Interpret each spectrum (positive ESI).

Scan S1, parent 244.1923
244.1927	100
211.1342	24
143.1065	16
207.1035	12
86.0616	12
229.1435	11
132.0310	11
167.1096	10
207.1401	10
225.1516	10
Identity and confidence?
Fragments with one fitting formula: 143.1065 C8H15O2+. No formula scored well. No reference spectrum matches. Eluted at 131 s.

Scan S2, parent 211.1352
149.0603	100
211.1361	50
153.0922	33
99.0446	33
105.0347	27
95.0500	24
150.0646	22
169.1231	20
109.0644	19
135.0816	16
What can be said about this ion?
Losses from the precursor: C2H2O to 169.1231. Fragments with one fitting formula: 99.0446 C5H7O2+. No formula scored well. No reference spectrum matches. Eluted at 133 s.

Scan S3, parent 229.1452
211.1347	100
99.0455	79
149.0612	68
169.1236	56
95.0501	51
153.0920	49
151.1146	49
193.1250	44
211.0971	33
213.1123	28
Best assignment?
Losses from the precursor: C2H4O2 to 169.1236. Composition C12H21O4+; not identified further. A better scan would help confirm this. Eluted at 134 s.

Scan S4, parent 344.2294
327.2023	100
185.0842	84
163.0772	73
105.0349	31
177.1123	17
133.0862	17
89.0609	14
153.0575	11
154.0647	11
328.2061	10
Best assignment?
Losses from the precursor: NH3 to 327.2023. Tentative composition C14H34NO8+. A better scan would help confirm this. Eluted at 135 s.

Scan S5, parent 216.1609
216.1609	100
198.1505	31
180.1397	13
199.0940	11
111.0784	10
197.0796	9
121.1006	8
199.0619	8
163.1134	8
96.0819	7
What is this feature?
Losses from the precursor: H2O to 198.1505, 2 H2O to 180.1397. No formula scored well. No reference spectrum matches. Eluted at 135 s.

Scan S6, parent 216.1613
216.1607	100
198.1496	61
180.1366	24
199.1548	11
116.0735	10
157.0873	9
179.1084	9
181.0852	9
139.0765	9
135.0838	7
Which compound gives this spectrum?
Losses from the precursor: H2O to 198.1496, C3H9N to 157.0873. No formula scored well. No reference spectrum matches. Eluted at 136 s.

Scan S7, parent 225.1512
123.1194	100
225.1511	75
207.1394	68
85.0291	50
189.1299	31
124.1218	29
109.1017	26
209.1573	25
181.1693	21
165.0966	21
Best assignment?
Losses from the precursor: H2O to 207.1394, 2 H2O to 189.1299. Fragments with one fitting formula: 85.0291 C4H5O2+. No formula scored well. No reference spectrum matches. Eluted at 136 s.

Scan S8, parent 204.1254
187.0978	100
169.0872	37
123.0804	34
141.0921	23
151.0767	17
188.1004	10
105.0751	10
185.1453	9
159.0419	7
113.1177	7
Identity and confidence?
Losses from the precursor: NH3 to 187.0978, H2O + NH3 to 169.0872. No formula scored well. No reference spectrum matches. Eluted at 136 s.

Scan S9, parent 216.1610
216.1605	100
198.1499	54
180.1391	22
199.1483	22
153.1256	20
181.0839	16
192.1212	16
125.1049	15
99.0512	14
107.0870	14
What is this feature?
Losses from the precursor: H2O to 198.1499, 2 H2O to 180.1391. No formula scored well. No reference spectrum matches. Eluted at 139 s.

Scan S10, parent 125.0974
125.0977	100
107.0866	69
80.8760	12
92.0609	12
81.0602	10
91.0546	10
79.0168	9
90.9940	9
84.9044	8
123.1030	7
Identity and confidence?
Losses from the precursor: H2O to 107.0866. No formula scored well. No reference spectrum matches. Eluted at 143 s.

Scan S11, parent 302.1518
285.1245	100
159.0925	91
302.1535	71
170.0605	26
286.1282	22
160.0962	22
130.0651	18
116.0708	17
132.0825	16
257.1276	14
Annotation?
Losses from the precursor: NH3 to 285.1245. Fragments with one fitting formula: 130.0651 C9H8N+, 116.0708 C5H10NO2+. Often a marker: 130.0651 (indole methylene); isomers are possible. Tentative formulas, best first: C14H25NO4P+, score 0.73. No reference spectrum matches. Eluted at 147 s.

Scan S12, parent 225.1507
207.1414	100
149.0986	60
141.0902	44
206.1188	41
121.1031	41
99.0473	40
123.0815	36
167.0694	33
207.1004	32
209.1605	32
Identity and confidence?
No formula scored well. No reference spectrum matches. Eluted at 148 s.

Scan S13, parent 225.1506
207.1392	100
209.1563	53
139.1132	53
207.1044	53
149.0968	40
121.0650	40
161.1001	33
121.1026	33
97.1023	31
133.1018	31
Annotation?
Losses from the precursor: H2O to 207.1392. Fragments with one fitting formula: 121.0650 C8H9O+. No formula scored well. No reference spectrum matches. Eluted at 151 s.

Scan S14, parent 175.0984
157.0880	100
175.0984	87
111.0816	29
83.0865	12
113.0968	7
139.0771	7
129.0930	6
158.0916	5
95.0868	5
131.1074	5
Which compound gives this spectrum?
Losses from the precursor: H2O to 157.0880, CH2O2 + H2O to 111.0816. No formula scored well. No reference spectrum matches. Eluted at 155 s.

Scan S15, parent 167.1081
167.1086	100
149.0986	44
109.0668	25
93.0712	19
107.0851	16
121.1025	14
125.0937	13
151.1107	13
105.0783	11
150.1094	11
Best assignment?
Losses from the precursor: CH2O2 to 121.1025. Fragments with one fitting formula: 107.0851 C8H11+. No formula scored well. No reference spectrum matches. Eluted at 159 s.

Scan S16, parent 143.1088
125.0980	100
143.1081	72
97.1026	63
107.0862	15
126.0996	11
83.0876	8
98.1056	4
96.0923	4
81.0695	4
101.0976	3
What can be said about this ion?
Losses from the precursor: H2O to 125.0980, 2 H2O to 107.0862, CH2O2 to 97.1026. No formula scored well. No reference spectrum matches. Eluted at 160 s.

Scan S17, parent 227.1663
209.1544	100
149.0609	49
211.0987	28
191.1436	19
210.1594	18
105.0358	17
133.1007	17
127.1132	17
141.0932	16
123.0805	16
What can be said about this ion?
Losses from the precursor: H2O to 209.1544, 2 H2O to 191.1436. No formula scored well. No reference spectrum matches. Eluted at 160 s.

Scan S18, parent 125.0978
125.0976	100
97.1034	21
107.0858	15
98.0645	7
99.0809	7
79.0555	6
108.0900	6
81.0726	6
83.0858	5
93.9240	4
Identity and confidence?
Losses from the precursor: H2O to 107.0858, CO to 97.1034, C2H2O to 83.0858, C2H6O to 79.0555. Fragments with one fitting formula: 107.0858 C8H11+, 99.0809 C6H11O+, 83.0858 C6H11+. No formula scored well. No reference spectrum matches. Eluted at 162 s.

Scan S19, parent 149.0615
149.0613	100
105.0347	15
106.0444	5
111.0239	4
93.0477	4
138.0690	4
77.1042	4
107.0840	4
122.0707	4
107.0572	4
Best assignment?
No formula scored well. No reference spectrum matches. Eluted at 163 s.

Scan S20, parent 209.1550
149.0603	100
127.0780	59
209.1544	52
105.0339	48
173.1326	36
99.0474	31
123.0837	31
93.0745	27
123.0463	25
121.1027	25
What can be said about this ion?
Losses from the precursor: 2 H2O to 173.1326. No formula scored well. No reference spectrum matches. Eluted at 165 s.

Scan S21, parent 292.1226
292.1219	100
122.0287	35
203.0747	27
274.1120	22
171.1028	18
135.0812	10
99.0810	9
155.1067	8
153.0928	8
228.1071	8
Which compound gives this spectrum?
Fragments with one fitting formula: 155.1067 C9H15O2+, 99.0810 C6H11O+. No formula scored well. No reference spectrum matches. Eluted at 166 s.

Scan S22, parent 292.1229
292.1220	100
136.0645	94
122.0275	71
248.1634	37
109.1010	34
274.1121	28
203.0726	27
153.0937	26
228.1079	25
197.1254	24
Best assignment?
Losses from the precursor: H2O to 274.1121. Fragments with one fitting formula: 109.1010 C8H13+. No formula scored well. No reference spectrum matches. Eluted at 169 s.

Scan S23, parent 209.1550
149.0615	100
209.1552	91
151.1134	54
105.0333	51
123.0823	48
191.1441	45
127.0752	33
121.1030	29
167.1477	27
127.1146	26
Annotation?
Losses from the precursor: H2O to 191.1441. Fragments with one fitting formula: 127.0752 C7H11O2+. No formula scored well. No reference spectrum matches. Eluted at 174 s.

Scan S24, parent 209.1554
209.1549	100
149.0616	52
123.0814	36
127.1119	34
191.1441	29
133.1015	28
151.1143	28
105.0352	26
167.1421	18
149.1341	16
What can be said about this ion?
Losses from the precursor: H2O to 191.1441, C2H4O2 to 149.1341. Fragments with one fitting formula: 133.1015 C10H13+, 127.1119 C8H15O+. No formula scored well. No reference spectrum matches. Eluted at 176 s.

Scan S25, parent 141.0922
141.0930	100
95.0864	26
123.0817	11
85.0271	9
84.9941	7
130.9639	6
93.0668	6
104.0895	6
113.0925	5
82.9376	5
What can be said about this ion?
Losses from the precursor: H2O to 123.0817, CH2O2 to 95.0864. No formula scored well. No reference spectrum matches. Eluted at 183 s.

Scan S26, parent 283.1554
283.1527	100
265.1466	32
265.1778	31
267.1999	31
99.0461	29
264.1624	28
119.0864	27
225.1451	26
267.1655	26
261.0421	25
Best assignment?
Tentative composition C15H23O5+. A better scan would help confirm this. Some main peaks are unassigned, so the spectrum may be mixed. Eluted at 188 s.

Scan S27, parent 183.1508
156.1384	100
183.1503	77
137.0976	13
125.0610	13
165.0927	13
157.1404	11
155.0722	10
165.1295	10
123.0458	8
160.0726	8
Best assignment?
Losses from the precursor: HCN to 156.1384. Fragments with one fitting formula: 156.1384 C9H18NO+. No formula scored well. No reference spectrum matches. Eluted at 193 s.

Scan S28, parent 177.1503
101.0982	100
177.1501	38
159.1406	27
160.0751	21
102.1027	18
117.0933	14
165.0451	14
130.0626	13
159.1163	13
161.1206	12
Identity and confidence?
No formula scored well. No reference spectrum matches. Eluted at 196 s.

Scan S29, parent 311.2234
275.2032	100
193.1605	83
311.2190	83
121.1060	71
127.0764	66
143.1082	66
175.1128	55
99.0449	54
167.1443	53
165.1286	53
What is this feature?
Tentative composition C18H31O4+. A better scan would help confirm this. Eluted at 206 s.

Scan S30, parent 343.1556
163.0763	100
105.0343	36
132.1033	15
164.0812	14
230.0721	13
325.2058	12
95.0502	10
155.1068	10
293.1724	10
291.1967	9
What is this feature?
Tentative composition C20H23O5+. Eluted at 208 s.

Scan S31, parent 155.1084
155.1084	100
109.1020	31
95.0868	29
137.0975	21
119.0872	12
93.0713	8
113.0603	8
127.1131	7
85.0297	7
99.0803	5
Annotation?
Losses from the precursor: H2O to 137.0975, 2 H2O to 119.0872, CH2O2 to 109.1020, C2H4O2 to 95.0868. Fragments with one fitting formula: 99.0803 C6H11O+. No formula scored well. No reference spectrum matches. Eluted at 211 s.

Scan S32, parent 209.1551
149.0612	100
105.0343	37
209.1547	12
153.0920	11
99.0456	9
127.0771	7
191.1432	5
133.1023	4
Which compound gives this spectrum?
Losses from the precursor: C4H8 to 153.0920. Tentative composition C13H21O2+. A better scan would help confirm this. Some main peaks are unassigned, so the spectrum may be mixed. Eluted at 211 s.

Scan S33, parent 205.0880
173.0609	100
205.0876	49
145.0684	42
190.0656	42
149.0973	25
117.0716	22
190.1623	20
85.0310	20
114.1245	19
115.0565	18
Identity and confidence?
Losses from the precursor: CH4O to 173.0609. No formula scored well. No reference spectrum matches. Eluted at 219 s.

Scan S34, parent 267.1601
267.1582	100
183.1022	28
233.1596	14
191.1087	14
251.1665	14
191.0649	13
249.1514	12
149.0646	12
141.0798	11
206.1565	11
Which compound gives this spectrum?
Tentative composition C15H23O4+. A better scan would help confirm this. Eluted at 225 s.

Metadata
Organism or sample type: Homo sapiens
Instrument: maXis
Preparation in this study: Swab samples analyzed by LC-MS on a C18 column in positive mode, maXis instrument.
Method: C18 column, positive mode, maXis
Material: swab, mouth
Dataset: Surferbiome London
